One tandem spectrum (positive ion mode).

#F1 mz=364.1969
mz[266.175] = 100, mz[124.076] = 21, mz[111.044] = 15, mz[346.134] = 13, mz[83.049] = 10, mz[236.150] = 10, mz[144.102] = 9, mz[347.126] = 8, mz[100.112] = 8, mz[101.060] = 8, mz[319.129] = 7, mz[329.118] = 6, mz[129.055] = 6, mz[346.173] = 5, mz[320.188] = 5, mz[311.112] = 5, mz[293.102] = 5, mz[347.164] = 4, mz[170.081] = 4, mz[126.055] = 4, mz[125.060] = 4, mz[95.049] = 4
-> Fragments with one fitting formula: 144.102 C7H14NO2+, 129.055 C6H9O3+, 124.076 C7H10NO+, 111.044 C6H7O2+, 101.060 C5H9O2+, 100.112 C6H14N+, 83.049 C5H7O+. Candidate ion formulas, none certain: C16H30NO8+ (64% of fragment height). Retention time: 140 s.

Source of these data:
Source given for the study: Ocean Environmental Samples
Acquired on: Q Exactive
Sample metadata: method: Q Exactive LC-MS
Study: 220420 PlumesBlooms EnvMetabOrbi
